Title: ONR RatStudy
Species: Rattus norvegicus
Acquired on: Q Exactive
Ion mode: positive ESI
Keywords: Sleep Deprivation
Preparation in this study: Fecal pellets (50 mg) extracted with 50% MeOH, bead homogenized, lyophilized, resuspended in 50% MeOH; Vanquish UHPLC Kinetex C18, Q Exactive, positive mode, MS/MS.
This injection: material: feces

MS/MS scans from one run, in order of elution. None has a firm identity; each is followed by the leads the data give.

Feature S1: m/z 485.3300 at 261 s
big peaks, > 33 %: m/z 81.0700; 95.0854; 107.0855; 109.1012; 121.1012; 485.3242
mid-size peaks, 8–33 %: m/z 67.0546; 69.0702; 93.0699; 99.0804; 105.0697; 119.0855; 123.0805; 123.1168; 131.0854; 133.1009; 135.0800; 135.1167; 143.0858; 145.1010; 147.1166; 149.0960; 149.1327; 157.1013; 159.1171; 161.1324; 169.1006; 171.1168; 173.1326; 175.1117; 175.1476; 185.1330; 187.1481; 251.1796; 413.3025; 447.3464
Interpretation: Low-mass fragments fit 173.1326 C13H17+, 171.1168 C13H15+, 169.1006 C13H13+, 161.1324 C12H17+, 159.1171 C12H15+, 157.1013 C12H13+, 149.1327 C11H17+, 147.1166 C11H15+, 145.1010 C11H13+, 143.0858 C11H11+, 135.1167 C10H15+, 133.1009 C10H13+, 131.0854 C10H11+, 123.1168 C9H15+, 119.0855 C9H11+, 109.1012 C8H13+, 107.0855 C8H11+, 105.0697 C8H9+, 95.0854 C7H11+, 93.0699 C7H9+, 81.0700 C6H9+, 69.0702 C5H9+, 67.0546 C5H7+. Tentative formulas, best first: C27H49O5S+ (96% of fragment height); C23H49O10+ (96% of fragment height).

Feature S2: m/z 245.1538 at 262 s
big peaks, > 33 %: m/z 149.0962 [C10H13O+ (loss of C6H8O)]; 181.0333; 190.0386; 201.1273 [C14H17O+ (loss of C2H4O)]; 245.1536 [precursor]
mid-size peaks, 8–33 %: m/z 107.0490 [C7H7O+]; 147.0442 [C9H7O2+ (loss of C7H14)]; 172.0278; 202.1303; 203.1431 [C14H19O+ (loss of C2H2O)]; 227.1433 [C16H19O+ (loss of H2O)]
small peaks, ≤ 8 %: m/z 56.9653; 81.0702 [C6H9+]; 95.0492 [C6H7O+]; 95.0855 [C7H11+]; 134.0122; 137.0957; 143.0177; 150.0997; 163.0235; 165.0912 [C10H13O2+ (loss of C6H8)]; 167.0344; 175.1105; 185.1324 [C14H17+ (loss of C2H4O2)]; 188.1192; 189.1273 [C13H17O+ (loss of C3H4O)]; 193.0430; 199.1479 [C15H19+ (loss of CH2O2)]; 202.0479; 204.1464; 212.1196; 215.0220; 215.1195; 224.1247; 228.1465; 233.1307
Interpretation: The ion is C16H21O2+. A better scan would help confirm this.

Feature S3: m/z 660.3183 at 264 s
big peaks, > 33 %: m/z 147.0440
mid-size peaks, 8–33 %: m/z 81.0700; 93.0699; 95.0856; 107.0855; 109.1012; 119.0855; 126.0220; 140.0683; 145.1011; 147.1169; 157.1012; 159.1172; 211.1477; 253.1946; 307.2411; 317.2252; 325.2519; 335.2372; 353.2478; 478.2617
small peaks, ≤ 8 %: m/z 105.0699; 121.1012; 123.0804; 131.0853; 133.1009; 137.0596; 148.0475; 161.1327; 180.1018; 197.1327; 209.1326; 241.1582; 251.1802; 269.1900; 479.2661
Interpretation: Low-mass fragments fit 161.1327 C12H17+, 159.1172 C12H15+, 157.1012 C12H13+, 147.1169 C11H15+, 145.1011 C11H13+, 133.1009 C10H13+, 131.0853 C10H11+, 119.0855 C9H11+, 109.1012 C8H13+, 107.0855 C8H11+, 105.0699 C8H9+, 95.0856 C7H11+, 93.0699 C7H9+, 81.0700 C6H9+.

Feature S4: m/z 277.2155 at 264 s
big peaks, > 33 %: m/z 93.0699 [C7H9+]; 121.1011; 135.1167 [C10H15+]; 231.1380; 241.1223; 259.1325; 277.2154 [precursor]
mid-size peaks, 8–33 %: m/z 55.0547 [C4H7+]; 67.0545 [C5H7+]; 79.0543 [C6H7+]; 81.0700 [C6H9+]; 83.0856 [C6H11+]; 95.0855 [C7H11+]; 107.0855 [C8H11+]; 133.1012 [C10H13+]; 137.0598 [C8H9O2+]; 139.0752 [C8H11O2+]; 147.1166 [C11H15+]; 149.0961 [C10H13O+]; 149.1324 [C11H17+]; 150.0995; 151.0755 [C9H11O2+]; 161.1323 [C12H17+]; 165.0911 [C10H13O2+]; 185.1323; 189.0909; 189.1270 [C13H17O+ (loss of C5H12O)]; 203.1066; 213.1273; 215.1064; 217.1224; 225.1323; 226.0983; 232.1414; 260.1359
small peaks, ≤ 8 %: m/z 119.0855 [C9H11+]
Interpretation: The ion is C18H29O2+.

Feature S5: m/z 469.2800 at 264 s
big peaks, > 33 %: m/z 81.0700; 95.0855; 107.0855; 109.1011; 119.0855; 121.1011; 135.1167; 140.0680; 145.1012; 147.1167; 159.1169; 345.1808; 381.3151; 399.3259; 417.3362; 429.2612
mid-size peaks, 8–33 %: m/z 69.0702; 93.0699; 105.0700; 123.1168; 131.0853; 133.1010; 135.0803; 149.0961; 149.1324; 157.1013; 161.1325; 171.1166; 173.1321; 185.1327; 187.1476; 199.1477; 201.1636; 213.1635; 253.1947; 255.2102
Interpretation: Low-mass fragments fit 173.1321 C13H17+, 171.1166 C13H15+, 161.1325 C12H17+, 159.1169 C12H15+, 157.1013 C12H13+, 149.1324 C11H17+, 147.1167 C11H15+, 145.1012 C11H13+, 135.1167 C10H15+, 133.1010 C10H13+, 131.0853 C10H11+, 123.1168 C9H15+, 119.0855 C9H11+, 109.1011 C8H13+, 107.0855 C8H11+, 105.0700 C8H9+, 95.0855 C7H11+, 93.0699 C7H9+, 81.0700 C6H9+, 69.0702 C5H9+.

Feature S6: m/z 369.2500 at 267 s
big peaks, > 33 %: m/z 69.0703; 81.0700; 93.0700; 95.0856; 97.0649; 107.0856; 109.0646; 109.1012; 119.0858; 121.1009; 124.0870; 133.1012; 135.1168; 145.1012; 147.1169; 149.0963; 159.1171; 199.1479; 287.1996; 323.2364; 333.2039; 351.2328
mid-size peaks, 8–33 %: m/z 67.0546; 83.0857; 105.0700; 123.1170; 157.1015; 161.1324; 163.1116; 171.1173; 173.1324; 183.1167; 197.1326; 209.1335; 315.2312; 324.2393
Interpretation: Low-mass fragments fit 173.1324 C13H17+, 171.1173 C13H15+, 161.1324 C12H17+, 159.1171 C12H15+, 157.1015 C12H13+, 149.0963 C10H13O+, 147.1169 C11H15+, 145.1012 C11H13+, 135.1168 C10H15+, 133.1012 C10H13+, 123.1170 C9H15+, 119.0858 C9H11+, 109.1012 C8H13+, 107.0856 C8H11+, 105.0700 C8H9+, 95.0856 C7H11+, 93.0700 C7H9+, 83.0857 C6H11+, 81.0700 C6H9+, 69.0703 C5H9+, 67.0546 C5H7+.

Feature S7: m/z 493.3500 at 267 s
big peaks, > 33 %: m/z 81.0701 [C6H9+]; 95.0855 [C7H11+]; 107.0855 [C8H11+]; 109.1012 [C8H13+]; 121.1011; 149.0962 [C10H13O+]; 165.0911 [C10H13O2+]
mid-size peaks, 8–33 %: m/z 67.0545 [C5H7+]; 69.0703 [C5H9+]; 72.0811; 83.0855 [C6H11+]; 85.0649 [C5H9O+]; 93.0697 [C7H9+]; 105.0699 [C8H9+]; 118.0862; 119.0852 [C9H11+]; 120.0656; 123.1169 [C9H15+]; 125.0961 [C8H13O+]; 133.1010 [C10H13+]; 135.1168 [C10H15+]; 145.1012 [C11H13+]; 147.1168 [C11H15+]; 149.1328 [C11H17+]; 159.1170 [C12H15+]; 161.1326 [C12H17+]; 163.0757 [C10H11O2+]; 173.1323 [C13H17+]; 175.1484 [C13H19+]; 187.1484 [C14H19+]; 189.1272 [C13H17O+]; 205.1226 [C13H17O2+]; 339.2666; 423.2869 [C28H39O3+ (loss of CH10O3)]; 447.3472 [C28H47O4+ (loss of CH2O2)]; 458.3283
Interpretation: Ion formula probably C29H49O6+.

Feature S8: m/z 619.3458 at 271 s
big peaks, > 33 %: m/z 202.0837 [C10H13NNaO2+]; 315.1671
mid-size peaks, 8–33 %: m/z 148.0732 [C7H11NNaO+]; 203.0871; 316.1708; 327.1674
small peaks, ≤ 8 %: m/z 149.0768; 184.0733; 283.1779; 313.1516; 314.1546 [C22H20NO+]; 325.1513; 326.1548; 328.1707; 619.3460 [precursor]
Interpretation: [M+Na]+ of C33H48N4O6, probably Stercobilinogen, CCC1C(=O)NC(Cc2[nH]c(Cc3[nH]c(CC4NC(=O)C(C)C4CC)c(C)c3CCC(=O)O)c(CCC(=O)O)c2C)C1C.
Chance of each structure for C33H48N4O6 [M+Na]+: Stercobilinogen, CCC1C(=O)NC(Cc2[nH]c(Cc3[nH]c(CC4NC(=O)C(C)C4CC)c(C)c3CCC(=O)O)c(CCC(=O)O)c2C)C1C (0.77) | something else (0.23)

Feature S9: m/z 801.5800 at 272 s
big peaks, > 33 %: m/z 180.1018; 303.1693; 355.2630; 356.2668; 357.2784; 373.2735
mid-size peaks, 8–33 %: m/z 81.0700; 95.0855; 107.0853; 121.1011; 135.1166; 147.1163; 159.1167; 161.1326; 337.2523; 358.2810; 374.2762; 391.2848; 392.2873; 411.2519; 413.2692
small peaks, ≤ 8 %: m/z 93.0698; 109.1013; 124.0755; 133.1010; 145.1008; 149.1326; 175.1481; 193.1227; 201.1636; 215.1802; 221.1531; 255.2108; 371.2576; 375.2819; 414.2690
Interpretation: Low-mass fragments fit 161.1326 C12H17+, 159.1167 C12H15+, 149.1326 C11H17+, 147.1163 C11H15+, 145.1008 C11H13+, 135.1166 C10H15+, 133.1010 C10H13+, 109.1013 C8H13+, 107.0853 C8H11+, 95.0855 C7H11+, 93.0698 C7H9+, 81.0700 C6H9+.

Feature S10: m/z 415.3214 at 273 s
big peaks, > 33 %: m/z 135.1185; 357.2787 [C24H37O2+ (loss of C3H6O)]
mid-size peaks, 8–33 %: m/z 81.0715; 93.0715; 95.0871; 107.0871; 109.1028; 119.0873; 121.1029; 133.1029; 145.1011 [C11H13+]; 147.1166 [C11H15+]; 149.1324 [C11H17+]; 159.1168 [C12H15+]; 161.1324 [C12H17+]; 175.1479 [C13H19+]; 181.1223 [C11H17O2+]; 189.1635 [C14H21+]; 201.1634 [C15H21+]; 215.1794 [C16H23+]; 221.1535 [C14H21O2+]; 339.2679 [C24H35O+ (loss of C3H8O2)]; 373.2736 [C24H37O3+ (loss of C3H6)]; 374.2771; 397.3112 [C27H41O2+ (loss of H2O)]
small peaks, ≤ 8 %: m/z 105.0714; 123.1184; 149.0960 [C10H13O+]; 163.1481 [C12H19+]; 167.1067 [C10H15O2+]; 203.1793 [C15H23+]; 235.1693 [C15H23O2+]; 247.1690 [C16H23O2+]; 275.1996 [C18H27O2+]; 321.2575 [C24H33+ (loss of C3H10O3)]; 415.3200 [precursor]
Interpretation: [M+H-2H2O]+ of C27H46O5; a weak lead is CC(CCC(=O)OCCCO)C1CCC2C3CCC4CC(O)CCC4(C)C3CC(O)C12C or something close to it. Likely class: Steroids and steroid derivatives.
Chance of each structure: CC(CCC(=O)OCCCO)C1CCC2C3CCC4CC(O)CCC4(C)C3CC(O)C12C as [M+H-2H2O]+ (0.19) | CC(CCC(=O)OCCCO)C1CCC2C3C(O)CC4CC(O)CCC4(C)C3CCC12C as [M+H-2H2O]+ (0.14) | C=CCOC(=O)CCC(C)C1CCC2C3CCC4CC(O)CCC4(C)C3CC(O)C12C as [M+H-H2O]+ (0.07) | COCCOC(=O)CCC(C)C1CCC2C3CCC4CC(O)CCC4(C)C3CC(O)C12C as [M+H-2H2O]+ (0.03) | something else (0.57)

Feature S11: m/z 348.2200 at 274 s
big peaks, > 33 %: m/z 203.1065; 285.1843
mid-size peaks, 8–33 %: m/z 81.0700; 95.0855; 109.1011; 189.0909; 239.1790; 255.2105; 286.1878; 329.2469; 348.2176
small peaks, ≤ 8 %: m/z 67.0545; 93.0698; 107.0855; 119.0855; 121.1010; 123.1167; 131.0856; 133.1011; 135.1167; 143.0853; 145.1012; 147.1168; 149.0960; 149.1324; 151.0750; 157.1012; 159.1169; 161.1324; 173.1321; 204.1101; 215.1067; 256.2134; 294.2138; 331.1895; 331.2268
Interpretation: Low-mass fragments fit 161.1324 C12H17+, 157.1012 C12H13+, 147.1168 C11H15+, 135.1167 C10H15+, 133.1011 C10H13+, 123.1167 C9H15+, 109.1011 C8H13+, 107.0855 C8H11+, 95.0855 C7H11+, 81.0700 C6H9+, 67.0545 C5H7+.

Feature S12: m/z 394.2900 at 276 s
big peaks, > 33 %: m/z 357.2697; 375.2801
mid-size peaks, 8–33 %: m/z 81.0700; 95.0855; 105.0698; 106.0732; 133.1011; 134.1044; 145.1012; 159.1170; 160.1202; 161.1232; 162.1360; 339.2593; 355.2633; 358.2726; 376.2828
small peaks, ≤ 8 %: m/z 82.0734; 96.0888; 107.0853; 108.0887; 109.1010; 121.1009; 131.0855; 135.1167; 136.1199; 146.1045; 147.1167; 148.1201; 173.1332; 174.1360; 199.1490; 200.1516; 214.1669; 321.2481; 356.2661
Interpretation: Low-mass fragments fit 173.1332 C13H17+, 159.1170 C12H15+, 147.1167 C11H15+, 145.1012 C11H13+, 133.1011 C10H13+, 131.0855 C10H11+, 107.0853 C8H11+, 105.0698 C8H9+, 95.0855 C7H11+, 81.0700 C6H9+.

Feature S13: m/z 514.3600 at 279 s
big peaks, > 33 %: m/z 171.1379 [C10H19O2+]
mid-size peaks, 8–33 %: m/z 172.1413; 514.3643 [precursor]
small peaks, ≤ 8 %: m/z 57.0703; 67.0542; 69.0698; 81.0701; 83.0852; 85.0645; 89.0598 [C4H9O2+]; 93.0697; 95.0855; 99.0800; 105.0695; 107.0859; 109.1013; 119.0851; 121.1009; 123.1166; 133.0860 [C6H13O3+]; 133.1008; 145.1011; 147.1169; 149.0963; 159.1173; 177.1123; 180.1019; 191.1051; 329.2451; 345.2411; 347.2570; 390.2313; 413.3063; 442.3435; 453.3343; 497.3302
Interpretation: Tentatively CCCCCCCC(=O)OCCOCCOCCOCCOCCOCCOCCOCCO (C24H48O10, [M+NH4]+).
Chance of each structure for C24H48O10 [M+NH4]+: CCCCCCCC(=O)OCCOCCOCCOCCOCCOCCOCCOCCO (0.66) | something else (0.34)

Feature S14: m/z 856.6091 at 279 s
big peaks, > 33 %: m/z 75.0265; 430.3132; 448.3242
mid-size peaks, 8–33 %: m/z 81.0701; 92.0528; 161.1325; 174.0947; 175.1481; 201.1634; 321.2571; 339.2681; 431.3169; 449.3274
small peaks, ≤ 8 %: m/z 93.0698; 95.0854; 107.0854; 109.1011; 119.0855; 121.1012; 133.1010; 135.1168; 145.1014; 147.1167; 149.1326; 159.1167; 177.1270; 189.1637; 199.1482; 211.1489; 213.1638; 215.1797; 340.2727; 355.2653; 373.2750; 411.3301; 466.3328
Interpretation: Low-mass fragments fit 161.1325 C12H17+, 159.1167 C12H15+, 149.1326 C11H17+, 147.1167 C11H15+, 135.1168 C10H15+, 133.1010 C10H13+, 109.1011 C8H13+, 95.0854 C7H11+, 81.0701 C6H9+.

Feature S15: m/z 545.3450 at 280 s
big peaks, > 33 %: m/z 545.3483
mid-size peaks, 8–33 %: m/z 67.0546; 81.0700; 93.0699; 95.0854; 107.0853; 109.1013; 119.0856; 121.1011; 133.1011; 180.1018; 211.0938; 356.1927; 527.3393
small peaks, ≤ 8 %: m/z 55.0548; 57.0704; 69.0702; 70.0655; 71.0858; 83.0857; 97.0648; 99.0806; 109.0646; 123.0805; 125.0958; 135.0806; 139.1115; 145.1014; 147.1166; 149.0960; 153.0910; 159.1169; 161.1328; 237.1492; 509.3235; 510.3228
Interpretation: Mass differences fit 2 H2O to 509.3235. Low-mass fragments fit 161.1328 C12H17+, 159.1169 C12H15+, 147.1166 C11H15+, 145.1014 C11H13+, 133.1011 C10H13+, 119.0856 C9H11+, 109.1013 C8H13+, 107.0853 C8H11+, 95.0854 C7H11+, 93.0699 C7H9+, 83.0857 C6H11+, 81.0700 C6H9+, 71.0858 C5H11+, 70.0655 C4H8N+, 69.0702 C5H9+, 67.0546 C5H7+, 57.0704 C4H9+, 55.0548 C4H7+. Often a marker: 70.0655 (proline immonium); isomers are possible.
